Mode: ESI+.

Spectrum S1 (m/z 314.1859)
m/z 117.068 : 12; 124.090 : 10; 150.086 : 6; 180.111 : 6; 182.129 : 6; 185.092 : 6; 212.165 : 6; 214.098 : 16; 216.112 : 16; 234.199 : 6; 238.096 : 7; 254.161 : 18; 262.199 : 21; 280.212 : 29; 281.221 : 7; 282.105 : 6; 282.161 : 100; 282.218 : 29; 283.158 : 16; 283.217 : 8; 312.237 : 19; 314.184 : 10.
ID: Neutral losses: CH4O to 282.161. Formula candidates: C18H24N3O2+ (score 0.10, explains 39%). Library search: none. tR 4.1 min.

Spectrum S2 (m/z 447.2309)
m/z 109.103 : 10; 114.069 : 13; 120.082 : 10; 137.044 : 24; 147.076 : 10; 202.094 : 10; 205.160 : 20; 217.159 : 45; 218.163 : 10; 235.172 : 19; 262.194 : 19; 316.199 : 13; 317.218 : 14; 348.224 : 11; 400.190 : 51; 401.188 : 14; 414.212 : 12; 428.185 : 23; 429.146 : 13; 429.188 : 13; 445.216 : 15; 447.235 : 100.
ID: Neutral losses: C2H6O to 401.188. Formula: undetermined. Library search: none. tR 4.1 min.

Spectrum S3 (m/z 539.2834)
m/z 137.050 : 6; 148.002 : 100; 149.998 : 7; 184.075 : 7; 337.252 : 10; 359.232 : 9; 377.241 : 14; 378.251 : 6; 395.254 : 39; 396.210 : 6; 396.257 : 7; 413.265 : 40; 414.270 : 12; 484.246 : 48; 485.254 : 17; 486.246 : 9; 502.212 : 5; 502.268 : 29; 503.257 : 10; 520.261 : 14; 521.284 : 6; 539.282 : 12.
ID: Tentatively Taurocholic acid, CC(CCC(=O)NCCS(=O)(=O)O)C1CCC2C3C(O)CC4CC(O)CCC4(C)C3CC(O)C12C or a related isomer (C26H45NO7S, [M+Na]+). Likely class: Steroids and steroid derivatives. What was isolated is the M+1 isotope of that ion. (p = 0.67). tR 4.4 min.

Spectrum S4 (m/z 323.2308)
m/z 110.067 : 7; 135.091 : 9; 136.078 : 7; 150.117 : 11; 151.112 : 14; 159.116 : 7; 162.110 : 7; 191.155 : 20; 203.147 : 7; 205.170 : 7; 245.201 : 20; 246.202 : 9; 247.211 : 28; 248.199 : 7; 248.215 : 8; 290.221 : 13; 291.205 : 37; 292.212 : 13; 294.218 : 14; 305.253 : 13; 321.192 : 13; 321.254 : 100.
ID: Neutral losses: CH4O to 291.205. Formula: undetermined. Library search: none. tR 4.5 min.

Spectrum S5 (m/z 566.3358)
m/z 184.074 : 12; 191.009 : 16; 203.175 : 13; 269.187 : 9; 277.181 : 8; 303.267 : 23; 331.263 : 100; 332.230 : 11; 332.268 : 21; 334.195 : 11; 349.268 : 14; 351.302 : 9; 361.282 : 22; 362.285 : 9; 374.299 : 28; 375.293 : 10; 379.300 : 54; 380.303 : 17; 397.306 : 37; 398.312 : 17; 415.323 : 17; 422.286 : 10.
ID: Formula: undetermined. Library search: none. tR 4.5 min.

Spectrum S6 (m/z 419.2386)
m/z 105.070 : 8 = C8H9+; 121.067 : 6; 137.054 : 5; 151.107 : 5; 152.059 : 6; 221.115 : 100; 222.126 : 10; 223.127 : 18; 239.124 : 16 = C11H20NaO4+ (C11H16O2 lost); 276.130 : 7; 334.262 : 6; 370.219 : 6; 371.220 : 12 = C21H32NaO4+ (CH4O2 lost); 384.189 : 7; 386.297 : 10; 388.253 : 6; 398.219 : 6; 399.190 : 7; 399.219 : 8; 417.225 : 21; 417.282 : 12; 419.233 : 24.
ID: Ion formula probably C22H36NaO6+. (p = 0.80). tR 4.6 min.

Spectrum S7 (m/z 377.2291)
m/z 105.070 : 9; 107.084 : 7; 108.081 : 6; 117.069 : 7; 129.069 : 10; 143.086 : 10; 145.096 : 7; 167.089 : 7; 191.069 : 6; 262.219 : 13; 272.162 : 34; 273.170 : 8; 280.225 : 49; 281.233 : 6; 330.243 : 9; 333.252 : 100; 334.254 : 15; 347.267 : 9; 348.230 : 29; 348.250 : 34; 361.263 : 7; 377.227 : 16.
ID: Low-mass fragments fit 143.086 C11H11+, 129.069 C10H9+, 108.081 C7H10N+, 105.070 C8H9+. Formula: undetermined. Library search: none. tR 4.6 min.

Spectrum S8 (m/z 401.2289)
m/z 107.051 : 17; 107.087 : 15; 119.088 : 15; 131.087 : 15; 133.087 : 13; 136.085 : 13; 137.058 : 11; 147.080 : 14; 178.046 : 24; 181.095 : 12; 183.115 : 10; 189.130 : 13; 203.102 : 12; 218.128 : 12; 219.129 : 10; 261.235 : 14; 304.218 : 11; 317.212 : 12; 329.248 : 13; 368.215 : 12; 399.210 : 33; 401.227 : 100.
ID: Ion formula probably C22H34NaO5+. tR 4.8 min.

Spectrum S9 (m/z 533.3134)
m/z 145.101 : 8 = C11H13+; 147.115 : 4; 161.132 : 5 = C12H17+; 173.133 : 4; 199.149 : 4; 213.166 : 9 = C13H25S+; 215.183 : 4 = C13H27S+; 227.179 : 8 = C17H23+; 241.192 : 10 = C18H25+; 253.190 : 7; 254.201 : 4; 255.209 : 10 = C19H27+; 363.301 : 5; 381.314 : 23 = C24H45OS+ (C3H4O7 lost); 382.315 : 7; 399.325 : 100 = C24H47O2S+ (C3H2O6 lost); 400.328 : 28; 401.328 : 7; 417.335 : 16 = C24H49O3S+ (C3O5 lost); 462.270 : 3; 479.281 : 5 = C27H43O5S+ (3 H2O lost); 498.266 : 6.
ID: Tentatively CC(CCCC(CO)CO)C1CCC2C3C(O)CC4CC(OS(=O)(=O)O)CCC4(C)C3CC(O)C12C or a related isomer (C27H48O8S, [M+H]+). Likely class: Steroids and steroid derivatives. (p = 0.52). tR 4.8 min.
Possible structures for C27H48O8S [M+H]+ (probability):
  5b-Cyprinol sulfate, CC(CCCC(CO)COS(=O)(=O)O)C1CCC2C3C(O)CC4CC(O)CCC4(C)C3CC(O)C12C: 0.25
  CC(CCCC(CO)CO)C1CCC2C3C(O)CC4CC(OS(=O)(=O)O)CCC4(C)C3CC(O)C12C: 0.09
  CC(CO)C(CCC(C)C1CCC2C3C(O)CC4CC(O)CCC4(C)C3CC(O)C12C)OS(=O)(=O)O (in silico): 0.03
  not listed: 0.63

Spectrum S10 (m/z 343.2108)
m/z 107.084 : 32 = C8H11+; 119.084 : 38 = C9H11+; 123.080 : 26 = C8H11O+; 131.083 : 21; 133.101 : 24 = C10H13+; 135.083 : 34; 135.117 : 34 = C10H15+; 137.060 : 66 = C8H9O2+; 137.095 : 44 = C9H13O+; 139.073 : 42; 141.054 : 71 = C7H9O3+; 145.101 : 35 = C11H13+ (C7H18O6 lost); 165.090 : 21 = C10H13O2+ (C8H18O4 lost); 167.070 : 49 = C9H11O3+ (C9H20O3 lost); 177.089 : 27 = C11H13O2+ (C7H18O4 lost); 229.159 : 26 = C16H21O+ (C2H10O5 lost); 235.210 : 20; 263.199 : 100 = C17H27O2+ (CH4O4 lost); 264.206 : 25; 279.191 : 64; 307.189 : 52 = C18H27O4+ (2 H2O lost); 341.219 : 33.
ID: Ion formula probably C18H31O6+. (p = 0.55). tR 4.9 min.

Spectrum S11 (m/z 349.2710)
m/z 105.072 : 8; 109.064 : 15 = C7H9O+; 119.087 : 9; 123.079 : 86 = C8H11O+; 133.101 : 11 = C10H13+; 135.081 : 13 = C9H11O+; 137.097 : 10; 149.098 : 13; 151.114 : 8; 171.117 : 8 = C13H15+ (C9H22O3 lost); 173.131 : 7 = C13H17+ (C9H20O3 lost); 179.142 : 89 = C12H19O+ (C10H18O2 lost); 180.146 : 17; 275.198 : 9 = C18H27O2+ (C4H10O lost); 293.208 : 100 = C18H29O3+ (C4H8 lost); 294.212 : 22; 301.215 : 8 = C20H29O2+ (C2H8O lost); 303.265 : 7 = C21H35O+ (CH2O2 lost); 316.185 : 21; 316.243 : 12; 331.256 : 10; 349.271 : 73 = precursor.
ID: C22H37O3+; most likely C22H36O3 as [M+H]+. No structure assigned. (p = 0.80). tR 5.1 min.
Possible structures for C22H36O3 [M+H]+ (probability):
  CCCC=Cc1oc(CCCCCCCCCCC(=O)O)c(C)c1C: 0.30
  not listed: 0.70

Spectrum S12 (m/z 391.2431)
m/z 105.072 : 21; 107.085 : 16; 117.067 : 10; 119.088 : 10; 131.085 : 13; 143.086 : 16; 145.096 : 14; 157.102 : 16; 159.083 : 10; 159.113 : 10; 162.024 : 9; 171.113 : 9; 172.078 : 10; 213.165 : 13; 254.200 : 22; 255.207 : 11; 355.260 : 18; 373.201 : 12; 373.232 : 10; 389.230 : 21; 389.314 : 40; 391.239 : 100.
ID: Neutral losses: H2O to 373.232. Low-mass fragments fit 157.102 C12H13+, 143.086 C11H11+, 107.085 C8H11+. Formula: undetermined. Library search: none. tR 5.1 min.

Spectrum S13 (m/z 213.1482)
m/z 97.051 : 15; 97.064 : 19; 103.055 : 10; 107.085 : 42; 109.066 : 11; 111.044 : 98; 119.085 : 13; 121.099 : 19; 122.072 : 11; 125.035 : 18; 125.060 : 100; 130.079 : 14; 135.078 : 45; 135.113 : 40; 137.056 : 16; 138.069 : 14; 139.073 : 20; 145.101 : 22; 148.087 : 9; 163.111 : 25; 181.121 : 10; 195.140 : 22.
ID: Formula: undetermined. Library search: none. tR 5.4 min.

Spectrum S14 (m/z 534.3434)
m/z 133.103 : 8 = C7H17S+; 147.115 : 11 = C11H15+; 159.115 : 12 = C12H15+; 161.132 : 10 = C12H17+; 213.162 : 8 = C16H21+; 215.179 : 8 = C16H23+; 227.179 : 10 = C17H23+; 231.176 : 7; 255.210 : 11 = C19H27+; 257.226 : 15 = C19H29+; 271.214 : 7; 299.233 : 8; 319.178 : 10; 365.318 : 38; 366.319 : 9; 383.331 : 100 = C24H47OS+ (C3H5NO6 lost); 384.176 : 8; 384.334 : 34; 401.338 : 30; 402.347 : 13; 463.285 : 21 = C27H43O4S+ (H9NO3 lost); 504.337 : 9 = C26H50NO6S+ (CH2O lost).
ID: C27H52NO7S+; most likely C27H48O7S as [M+NH4]+. No structure assigned. This scan alone may not settle the call. (p = 0.71). tR 5.4 min.

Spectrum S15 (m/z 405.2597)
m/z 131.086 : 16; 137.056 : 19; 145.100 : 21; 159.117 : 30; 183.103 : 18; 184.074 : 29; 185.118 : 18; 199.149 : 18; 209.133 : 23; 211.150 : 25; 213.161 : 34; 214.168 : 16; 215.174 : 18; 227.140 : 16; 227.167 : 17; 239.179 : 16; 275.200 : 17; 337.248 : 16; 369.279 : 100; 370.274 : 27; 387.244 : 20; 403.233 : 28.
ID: Low-mass fragments fit 159.117 C12H15+. Formula: undetermined. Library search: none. tR 5.6 min.

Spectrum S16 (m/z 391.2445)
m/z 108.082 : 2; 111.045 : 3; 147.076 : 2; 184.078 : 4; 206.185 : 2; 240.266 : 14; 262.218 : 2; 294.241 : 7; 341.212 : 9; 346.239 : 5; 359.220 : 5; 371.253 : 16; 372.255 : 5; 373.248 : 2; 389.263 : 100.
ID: Ion formula probably C21H36NaO5+. This spectrum alone may not be enough to confirm it. Some main peaks are unassigned, so the spectrum may be mixed. tR 5.7 min.

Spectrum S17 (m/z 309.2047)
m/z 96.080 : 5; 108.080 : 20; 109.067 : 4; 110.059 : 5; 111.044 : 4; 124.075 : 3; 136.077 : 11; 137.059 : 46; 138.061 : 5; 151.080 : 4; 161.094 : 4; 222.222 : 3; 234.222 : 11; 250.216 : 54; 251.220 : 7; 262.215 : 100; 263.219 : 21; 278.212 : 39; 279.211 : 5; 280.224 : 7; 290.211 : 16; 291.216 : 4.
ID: Ion formula probably C18H29O4+. This scan alone may not settle the call. Some main peaks are unassigned, so the spectrum may be mixed. tR 5.8 min.

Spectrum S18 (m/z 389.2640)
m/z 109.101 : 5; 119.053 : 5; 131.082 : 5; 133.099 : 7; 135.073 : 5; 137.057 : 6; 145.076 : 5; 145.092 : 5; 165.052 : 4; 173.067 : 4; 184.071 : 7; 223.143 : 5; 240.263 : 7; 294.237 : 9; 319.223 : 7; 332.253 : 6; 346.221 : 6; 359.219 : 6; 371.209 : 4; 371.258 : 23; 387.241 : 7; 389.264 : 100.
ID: Low-mass fragments fit 109.101 C8H13+. Formula: undetermined. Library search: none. tR 5.8 min.

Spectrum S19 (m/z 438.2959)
m/z 98.983 : 5 = H4O4P+; 110.071 : 3; 147.041 : 3; 148.047 : 3; 155.011 : 4; 179.117 : 2; 182.054 : 3; 184.068 : 4; 266.283 : 100 = C18H36N+ (C3H9O6P lost); 267.286 : 24; 268.292 : 3; 284.293 : 20 = C18H38NO+ (C3H7O5P lost); 285.304 : 5; 318.182 : 3; 319.179 : 4; 344.255 : 3; 364.255 : 5; 397.272 : 2; 409.341 : 3; 419.286 : 5; 420.278 : 6; 436.283 : 2.
ID: Ion formula probably C21H45NO6P+. This scan alone may not settle the call. (p = 0.82). tR 6.0 min.

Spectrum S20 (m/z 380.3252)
m/z 107.083 : 5; 109.100 : 6 = C8H13+; 114.066 : 8 = C4H8N3O+; 119.086 : 4 = C9H11+; 126.066 : 8 = C5H8N3O+; 145.102 : 3; 277.264 : 7 = C18H33N2+ (C4H9NO2 lost); 296.219 : 4; 301.248 : 3; 319.263 : 4 = C21H35O2+ (CH7N3 lost); 320.298 : 6; 329.244 : 4; 346.288 : 9; 347.297 : 5; 348.299 : 100 = C21H38N3O+ (CH4O lost); 349.301 : 20; 350.310 : 5; 361.321 : 8; 362.281 : 5; 362.319 : 5; 378.315 : 6; 380.325 : 37 = precursor.
ID: Ion formula probably C22H42N3O2+. This scan alone may not settle the call. (p = 0.64). tR 6.0 min.

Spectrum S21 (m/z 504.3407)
m/z 104.107 : 30 = C5H14NO+; 146.982 : 16 = C2H5NaO4P+; 184.073 : 5; 332.290 : 3; 401.231 : 2; 443.250 : 22; 444.253 : 5; 445.266 : 100 = C21H43NaO6P+ (C3H9N lost); 446.272 : 26; 447.271 : 5; 502.315 : 2; 504.345 : 7 = precursor.
ID: A weak lead: LPC O-16:0, C24H52NO6P, [M+Na]+. (p = 0.62). tR 6.1 min.

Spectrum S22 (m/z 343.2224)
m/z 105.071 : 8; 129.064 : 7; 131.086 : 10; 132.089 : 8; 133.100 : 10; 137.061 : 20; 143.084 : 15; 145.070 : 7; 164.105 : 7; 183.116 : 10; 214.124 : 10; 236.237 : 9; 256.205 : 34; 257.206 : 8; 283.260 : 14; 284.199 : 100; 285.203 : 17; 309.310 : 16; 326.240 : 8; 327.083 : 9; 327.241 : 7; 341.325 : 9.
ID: Ion formula probably C20H32NaO3+. This scan alone may not settle the call. Some main peaks are unassigned, so the spectrum may be mixed. tR 6.1 min.

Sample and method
Source given for the study: animalia
Mass spectrometer: maXis
Preparation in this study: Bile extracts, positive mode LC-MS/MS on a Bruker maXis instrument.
Sample: material: intestine; method: positive mode LC-MS/MS, maXis
Data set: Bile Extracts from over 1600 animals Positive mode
Keywords: Bile Acids, Animals, Bile Salts
